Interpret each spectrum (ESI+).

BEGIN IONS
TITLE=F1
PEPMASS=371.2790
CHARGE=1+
67.0545 332 C5H7+
71.0858 999 C5H11+
81.0700 731 C6H9+
89.0597 705
95.0855 645 C7H11+
99.0804 939 C6H11O+
107.0855 248 C8H11+
109.1011 321 C8H13+
121.1011 322 C9H13+
133.0858 352
135.1167 277 C10H15+
147.1168 688 C11H15+
163.1481 242 C12H19+
165.1274 301 C11H17O+
243.2106 212 C18H27+
261.2211 300 C18H29O+
279.2313 651 C18H31O2+
353.2694 548 C21H37O4+
END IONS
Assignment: A weak lead: MG 18:2;O, C21H38O5, [M+H]+. RT = 6.2 min

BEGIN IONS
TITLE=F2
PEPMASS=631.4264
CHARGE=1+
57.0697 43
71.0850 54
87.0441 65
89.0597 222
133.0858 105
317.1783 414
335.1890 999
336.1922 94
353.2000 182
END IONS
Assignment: Fragments with one fitting formula: 89.0597 C4H9O2+, 87.0441 C4H7O2+, 71.0850 C5H11+. Commonly read as 89.0597 (polyethylene glycol unit), though other structures fit. No confident formula. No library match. RT = 6.3 min

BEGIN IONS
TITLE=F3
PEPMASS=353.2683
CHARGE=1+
67.0546 464 C5H7+
71.0858 438 C5H11+
81.0700 679 C6H9+
89.0597 272
93.0699 306 C7H9+
95.0855 786 C7H11+
99.0805 311 C6H11O+
107.0854 351 C8H11+
109.1012 443 C8H13+
121.1011 286 C9H13+
131.0855 252 C10H11+
135.1168 280 C10H15+
261.2214 265 C18H29O+
293.1758 467
311.1886 999
312.1924 392
329.1991 364
353.2698 401 C21H37O4+ (precursor)
END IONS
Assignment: Ion formula C21H37O4+; adduct and structure open. RT = 6.3 min

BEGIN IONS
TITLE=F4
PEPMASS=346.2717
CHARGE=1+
57.0704 64 C4H9+
67.0545 57 C5H7+
69.0702 45 C5H9+
71.0859 23 C5H11+
81.0699 68 C6H9+
85.1012 20 C6H13+
89.0597 129
95.0856 80 C7H11+
107.0854 22 C8H11+
109.1014 54 C8H13+
133.0858 50
134.0889 23
199.1700 69 C12H23O2+
227.2010 56 C14H27O2+
283.1575 162
301.1681 24
328.2055 25
346.2734 999 C20H37NNaO2+ (precursor)
END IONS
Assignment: Ion formula C20H37NNaO2+; adduct and structure open. Likely class: Organonitrogen compounds. This ion alone may not settle the call. RT = 6.9 min

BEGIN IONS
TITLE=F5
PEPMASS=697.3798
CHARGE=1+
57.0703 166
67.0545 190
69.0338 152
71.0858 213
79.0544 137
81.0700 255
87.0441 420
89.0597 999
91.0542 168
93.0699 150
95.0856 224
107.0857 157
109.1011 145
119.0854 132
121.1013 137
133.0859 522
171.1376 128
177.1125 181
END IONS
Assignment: Candidate ion formulas, none certain: C36H57O13+, score 0.56. The first would be C36H56O13 as [M+H]+. Under C36H57O13+: fragment formulas: 177.1125 C8H17O4+, 171.1376 C10H19O2+, 121.1013 C9H13+, 119.0854 C9H11+, 109.1011 C8H13+, 107.0857 C8H11+, 95.0856 C7H11+, 93.0699 C7H9+, 91.0542 C7H7+, 89.0597 C4H9O2+, 87.0441 C4H7O2+, 81.0700 C6H9+, 79.0544 C6H7+, 71.0858 C5H11+, 69.0338 C4H5O+, 67.0545 C5H7+, 57.0703 C4H9+. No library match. RT = 6.9 min

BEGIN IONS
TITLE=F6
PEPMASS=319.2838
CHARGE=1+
55.0546 196 C4H7+
57.0703 859 C4H9+
67.0545 278 C5H7+
69.0702 378 C5H9+
71.0858 678 C5H11+
81.0700 498 C6H9+
83.0856 335 C6H11+
85.1012 239 C6H13+
89.0233 195 C3H5O3+
89.0597 999
95.0855 356 C7H11+
97.1012 298 C7H13+
107.0852 175 C8H11+
109.1012 249 C8H13+
123.1167 199 C9H15+
141.1272 228 C9H17O+
151.0965 276 C6H15O4+
255.1262 225
END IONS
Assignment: Likely Triethylene Glycol Monododecyl Ether, CCCCCCCCCCCCOCCOCCOCCO or a close isomer (C18H38O4, [M+H]+). RT = 7.0 min.
Structure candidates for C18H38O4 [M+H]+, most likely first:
  Triethylene Glycol Monododecyl Ether, CCCCCCCCCCCCOCCOCCOCCO 0.77
  other 0.23

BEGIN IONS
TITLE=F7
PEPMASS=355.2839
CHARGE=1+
67.0545 602 C5H7+
69.0702 351 C5H9+
81.0700 999 C6H9+
83.0856 342 C6H11+
93.0699 251 C7H9+
95.0855 978 C7H11+
97.1012 276 C7H13+
109.1012 676 C8H13+
121.1011 410 C9H13+
123.1168 401 C9H15+
133.1011 306
147.1169 241 C11H15+
149.1325 240 C11H17+
161.1325 310 C12H17+
163.1481 259 C12H19+
245.2262 603 C18H29+
263.2366 585 C18H31O+
337.2734 425 C21H37O3+
END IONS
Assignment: C21H39O4+; most likely C21H38O4 as [M+H]+. No structure assigned. RT = 7.2 min

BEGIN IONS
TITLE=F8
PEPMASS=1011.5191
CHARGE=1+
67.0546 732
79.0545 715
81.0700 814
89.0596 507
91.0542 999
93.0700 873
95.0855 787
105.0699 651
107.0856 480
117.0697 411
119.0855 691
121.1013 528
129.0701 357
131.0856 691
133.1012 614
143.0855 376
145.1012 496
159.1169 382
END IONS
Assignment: Fragments with one fitting formula: 159.1169 C12H15+, 145.1012 C11H13+, 143.0855 C11H11+, 131.0856 C10H11+, 129.0701 C10H9+, 121.1013 C9H13+, 119.0855 C9H11+, 117.0697 C9H9+, 107.0856 C8H11+, 105.0699 C8H9+, 95.0855 C7H11+, 93.0700 C7H9+, 91.0542 C7H7+, 89.0596 C4H9O2+, 81.0700 C6H9+, 79.0545 C6H7+, 67.0546 C5H7+. Commonly read as 91.0542 (benzyl or tropylium), 89.0596 (polyethylene glycol unit), though other structures fit. No confident formula. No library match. RT = 7.2 min

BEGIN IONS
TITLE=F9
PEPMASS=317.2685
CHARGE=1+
57.0703 102 C4H9+
60.0448 187
69.0702 45 C5H9+
71.0858 75 C5H11+
81.0700 65 C6H9+
85.1013 45 C6H13+
95.0855 94 C7H11+
109.1012 41 C8H13+
255.2318 999 C16H31O2+
256.2349 76
298.3098 136
299.3132 54
END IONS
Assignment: Likely 2-(2-hydroxyethoxy)ethyl tetradecanoate, CCCCCCCCCCCCCC(=O)OCCOCCO or a close isomer (C18H36O4, [M+H]+). RT = 7.4 min.
Structure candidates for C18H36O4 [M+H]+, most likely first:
  2-(2-hydroxyethoxy)ethyl tetradecanoate, CCCCCCCCCCCCCC(=O)OCCOCCO 0.70
  other 0.30

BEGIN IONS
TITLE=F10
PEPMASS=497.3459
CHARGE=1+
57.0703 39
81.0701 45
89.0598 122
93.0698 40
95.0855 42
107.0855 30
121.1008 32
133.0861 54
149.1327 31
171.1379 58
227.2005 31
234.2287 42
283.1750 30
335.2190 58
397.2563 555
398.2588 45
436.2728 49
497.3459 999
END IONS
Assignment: Candidate ion formulas, none certain: C28H49O7+, score 0.53. The first would be C28H48O7 as [M+H]+. Under C28H49O7+: fragments: 397.2563 C22H37O6+, 283.1750 C12H27O7+, 227.2005 C14H27O2+, 171.1379 C10H19O2+, 149.1327 C11H17+, 121.1008 C9H13+, 107.0855 C8H11+, 95.0855 C7H11+, 93.0698 C7H9+, 81.0701 C6H9+, 57.0703 C4H9+. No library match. RT = 7.5 min

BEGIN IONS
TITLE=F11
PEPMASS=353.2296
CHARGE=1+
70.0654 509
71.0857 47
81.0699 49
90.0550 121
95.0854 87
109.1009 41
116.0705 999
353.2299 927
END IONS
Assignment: Fragments with one fitting formula: 116.0705 C5H10NO2+, 95.0854 C7H11+, 90.0550 C3H8NO2+, 70.0654 C4H8N+. Commonly read as 70.0654 (proline immonium), though other structures fit. No confident formula. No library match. RT = 7.6 min

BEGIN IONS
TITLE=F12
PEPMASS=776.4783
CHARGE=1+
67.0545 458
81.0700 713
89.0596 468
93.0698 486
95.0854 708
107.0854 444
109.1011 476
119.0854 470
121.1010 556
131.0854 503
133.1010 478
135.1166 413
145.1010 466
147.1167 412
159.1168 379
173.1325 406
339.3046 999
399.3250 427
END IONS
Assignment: Fragments with one fitting formula: 173.1325 C13H17+, 159.1168 C12H15+, 147.1167 C11H15+, 145.1010 C11H13+, 135.1166 C10H15+, 131.0854 C10H11+, 121.1010 C9H13+, 119.0854 C9H11+, 109.1011 C8H13+, 107.0854 C8H11+, 95.0854 C7H11+, 93.0698 C7H9+, 89.0596 C4H9O2+, 81.0700 C6H9+, 67.0545 C5H7+. Commonly read as 89.0596 (polyethylene glycol unit), though other structures fit. No confident formula. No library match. RT = 7.7 min

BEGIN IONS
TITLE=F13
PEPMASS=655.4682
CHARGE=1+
76.0395 192 C2H6NO2+
89.0597 113
95.0856 62 C7H11+
133.0860 64
135.1167 61 C10H15+
147.1169 69 C11H15+
149.1323 62 C11H17+
158.0813 141 C7H12NO3+
161.1326 121 C12H17+
175.1481 110 C13H19+
201.1636 193 C15H21+
215.1793 96 C16H23+
283.2628 150 C18H35O2+
284.2662 98
321.2573 113 C24H33+
339.2685 190 C24H35O+
414.3003 999 C26H40NO3+
415.3032 134
END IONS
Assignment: C39H63N2O6+; most likely C39H59NO6 as [M+NH4]+. No structure assigned. RT = 7.8 min.
Structure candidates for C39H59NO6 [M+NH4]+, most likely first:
  CC(C)Cc1ccc(C(C)C(=O)OC2CCC3(C)C(C2)CC(O)C2C3CCC3(C)C(C(C)CCC(=O)NCC(=O)O)CCC23)cc1 (in silico) 0.10
  CC(C)Cc1ccc(C(C)C(=O)OC2CC3CC(O)CCC3(C)C3CCC4(C)C(C(C)CCC(=O)NCC(=O)O)CCC4C23)cc1 (in silico) 0.04
  other 0.86

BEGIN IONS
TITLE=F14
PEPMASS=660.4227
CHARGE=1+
57.0340 136 C3H5O+
57.0703 163 C4H9+
59.0495 344 C3H7O+
69.0702 142 C5H9+
71.0858 143 C5H11+
73.0287 157 C3H5O2+
81.0700 210 C6H9+
87.0441 324 C4H7O2+
89.0596 829
95.0854 134 C7H11+
133.0859 508
177.1122 154
227.2007 261 C14H27O2+
257.1279 204
303.1328 131
377.1429 154
454.2929 999
660.4216 590 C39H59NNaO6+ (precursor)
END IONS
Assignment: C39H59NNaO6+; most likely C39H59NO6 as [M+Na]+. No structure assigned. This ion alone may not settle the call. RT = 7.8 min

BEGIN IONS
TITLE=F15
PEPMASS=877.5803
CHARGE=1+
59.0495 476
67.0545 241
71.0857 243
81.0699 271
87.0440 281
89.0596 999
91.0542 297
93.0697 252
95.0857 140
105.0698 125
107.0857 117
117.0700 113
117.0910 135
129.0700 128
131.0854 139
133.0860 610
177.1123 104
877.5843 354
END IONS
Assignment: Fragments with one fitting formula: 131.0854 C10H11+, 129.0700 C10H9+, 117.0910 C6H13O2+, 117.0700 C9H9+, 107.0857 C8H11+, 105.0698 C8H9+, 95.0857 C7H11+, 93.0697 C7H9+, 91.0542 C7H7+, 89.0596 C4H9O2+, 87.0440 C4H7O2+, 81.0699 C6H9+, 71.0857 C5H11+, 67.0545 C5H7+, 59.0495 C3H7O+. Commonly read as 91.0542 (benzyl or tropylium), 89.0596 (polyethylene glycol unit), though other structures fit. No confident formula. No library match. RT = 7.9 min

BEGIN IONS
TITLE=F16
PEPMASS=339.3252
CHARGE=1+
55.0547 271 C4H7+
57.0703 999 C4H9+
69.0701 655 C5H9+
71.0858 901 C5H11+
81.0700 495 C6H9+
83.0856 625 C6H11+
85.1012 552 C6H13+
93.0699 249 C7H9+
95.0855 537 C7H11+
97.0647 238 C6H9O+
97.1011 541 C7H13+
107.0855 313 C8H11+
109.1012 337 C8H13+
121.1011 415 C9H13+
135.1167 463 C10H15+
149.1324 352 C11H17+
163.1481 256 C12H19+
303.3040 278 C22H39+
END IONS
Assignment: [M+H-H2O]+ of C22H44O3; a weak lead is 8-hydroxydocosanoic acid, CCCCCCCCCCCCCCC(O)CCCCCCC(=O)O or something close to it. Likely class: Fatty Acyls. RT = 8.0 min

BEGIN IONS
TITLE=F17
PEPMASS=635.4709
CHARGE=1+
69.0701 43 C5H9+
81.0699 46 C6H9+
89.0597 213
95.0856 58 C7H11+
133.0858 115
309.2779 999 C20H37O2+
310.2815 109
END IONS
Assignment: [M+H]+ of C34H66O10; a weak lead is CCCCCCCCC=CCCCCCCCC(=O)OCCOCCOCCOCCOCCOCCOCCOCCO or something close to it. RT = 8.1 min.
Structure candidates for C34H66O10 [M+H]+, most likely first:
  CCCCCCCCC=CCCCCCCCC(=O)OCCOCCOCCOCCOCCOCCOCCOCCO 0.65
  other 0.35

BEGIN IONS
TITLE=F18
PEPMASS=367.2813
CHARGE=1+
57.0701 27 C4H9+
67.0544 72 C5H7+
69.0700 81 C5H9+
71.0852 20 C5H11+
81.0698 118 C6H9+
83.0854 98 C6H11+
95.0854 120 C7H11+
97.1009 98 C7H13+
107.0847 24 C8H11+
109.1011 88 C8H13+
121.1008 27 C9H13+
123.1162 36 C9H15+
125.0956 37 C8H13O+
149.1314 22
199.1681 96 C12H23O2+
309.2785 193 C20H37O2+
349.3099 38
367.2813 999 C20H40NaO4+ (precursor)
END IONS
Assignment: C20H40NaO4+; most likely C20H40O4 as [M+Na]+. No structure assigned. This ion alone may not settle the call. RT = 8.1 min

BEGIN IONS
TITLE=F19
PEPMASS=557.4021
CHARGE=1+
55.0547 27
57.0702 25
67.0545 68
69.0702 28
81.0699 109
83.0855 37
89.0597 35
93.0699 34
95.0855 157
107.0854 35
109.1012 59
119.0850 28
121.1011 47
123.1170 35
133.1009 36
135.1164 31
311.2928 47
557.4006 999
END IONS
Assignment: Fragments with one fitting formula: 135.1164 C10H15+, 123.1170 C9H15+, 121.1011 C9H13+, 119.0850 C9H11+, 109.1012 C8H13+, 107.0854 C8H11+, 95.0855 C7H11+, 93.0699 C7H9+, 89.0597 C4H9O2+, 83.0855 C6H11+, 81.0699 C6H9+, 69.0702 C5H9+, 67.0545 C5H7+, 57.0702 C4H9+, 55.0547 C4H7+. Commonly read as 89.0597 (polyethylene glycol unit), though other structures fit. Candidate ion formulas, none certain: C31H57O8+, score 0.32. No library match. RT = 8.2 min

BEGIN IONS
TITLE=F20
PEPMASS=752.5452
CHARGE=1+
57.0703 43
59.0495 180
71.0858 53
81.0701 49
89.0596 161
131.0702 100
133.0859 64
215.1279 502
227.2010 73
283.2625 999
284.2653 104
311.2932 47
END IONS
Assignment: Fragments with one fitting formula: 131.0702 C6H11O3+, 89.0596 C4H9O2+, 71.0858 C5H11+, 59.0495 C3H7O+. Commonly read as 89.0596 (polyethylene glycol unit), though other structures fit. Candidate ion formulas, none certain: C46H74NO7+, score 0.48; C39H79NO10P+, score 0.17. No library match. RT = 8.5 min

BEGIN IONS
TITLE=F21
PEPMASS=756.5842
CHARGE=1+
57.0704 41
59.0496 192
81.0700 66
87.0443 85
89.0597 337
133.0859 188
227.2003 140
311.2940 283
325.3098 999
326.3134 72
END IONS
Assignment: Fragments with one fitting formula: 89.0597 C4H9O2+, 87.0443 C4H7O2+, 81.0700 C6H9+, 59.0496 C3H7O+. Commonly read as 89.0597 (polyethylene glycol unit), though other structures fit. No confident formula. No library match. RT = 8.8 min

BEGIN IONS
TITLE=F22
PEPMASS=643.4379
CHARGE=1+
57.0703 310 C4H9+
59.0495 246 C3H7O+
71.0856 245 C5H11+
81.0701 62 C6H9+
83.0856 68 C6H11+
85.1011 55 C6H13+
87.0441 61 C4H7O2+
89.0597 999 C4H9O2+
90.0633 183
95.0857 75 C7H11+
97.1013 79 C7H13+
133.0858 442
134.0892 151
177.1127 72 C8H17O4+
227.2008 145 C14H27O2+
255.2315 54 C16H31O2+
447.3485 69
643.4407 861 C33H64NaO10+ (precursor)
END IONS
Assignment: [M+Na]+ of C33H64O10; a weak lead is CCCCCCCCCCCCCCCCCC(=O)OCCOCCOCCOCCOCCOCCOCCC(=O)O or something close to it. This ion alone may not settle the call. RT = 8.9 min

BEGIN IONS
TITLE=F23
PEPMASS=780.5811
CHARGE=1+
57.0340 88 C3H5O+
57.0704 74 C4H9+
59.0496 999 C3H7O+
73.0650 68 C4H9O+
87.0441 110 C4H7O2+
89.0597 252
95.0852 93 C7H11+
97.0647 69 C6H9O+
101.0599 537 C5H9O2+
115.0753 364 C6H11O2+
117.0907 303 C6H13O2+
133.0862 81
215.1282 462 C11H19O4+
227.2007 97 C14H27O2+
283.2633 69 C18H35O2+
311.2935 959 C20H39O2+
576.2904 71
602.4368 67
END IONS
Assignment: [M+NH4]+ of C41H78O12; a weak lead is C#CCOCCOCCOCCOCCOCCOCCOCCOCCOCCOCCOC(=O)CCCCCCCCCCCCCCCCC or something close to it. RT = 8.9 min.
Structure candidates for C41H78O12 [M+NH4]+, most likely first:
  C#CCOCCOCCOCCOCCOCCOCCOCCOCCOCCOCCOC(=O)CCCCCCCCCCCCCCCCC 0.31
  other 0.69

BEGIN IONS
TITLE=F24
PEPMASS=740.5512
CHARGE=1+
59.0496 81 C3H7O+
81.0699 44 C6H9+
87.0440 307 C4H7O2+
89.0597 140 C4H9O2+
103.0389 347 C4H7O3+
131.0702 189 C6H11O3+
133.0859 72
171.1382 45 C10H19O2+
175.0963 72 C8H15O4+
227.2001 44 C14H27O2+
306.2786 372 C20H36NO+
311.2936 647 C20H39O2+
312.2974 44
339.3257 999 C22H43O2+
340.3291 107
END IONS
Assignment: Tentative composition C38H78NO12+. RT = 8.9 min

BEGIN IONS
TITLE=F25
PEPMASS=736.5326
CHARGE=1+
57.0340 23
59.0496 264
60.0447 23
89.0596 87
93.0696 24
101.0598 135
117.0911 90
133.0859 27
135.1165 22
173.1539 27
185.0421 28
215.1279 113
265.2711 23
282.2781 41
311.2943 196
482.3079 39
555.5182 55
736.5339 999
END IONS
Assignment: Fragments with one fitting formula: 173.1539 C10H21O2+, 135.1165 C10H15+, 117.0911 C6H13O2+, 101.0598 C5H9O2+, 93.0696 C7H9+, 89.0596 C4H9O2+, 60.0447 C2H6NO+, 59.0496 C3H7O+, 57.0340 C3H5O+. Commonly read as 89.0596 (polyethylene glycol unit), though other structures fit. Candidate ion formulas, none certain: C40H75NNaO9+, score 0.09. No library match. RT = 8.9 min

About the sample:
Species: Homo sapiens
Acquired on: Q Exactive
Study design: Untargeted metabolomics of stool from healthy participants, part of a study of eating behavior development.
Material: stool
Clinical group: healthy
Method: C18 RP-UHPLC, Q Exactive, positive mode
Extract: ethanol-water (9:1)
Project: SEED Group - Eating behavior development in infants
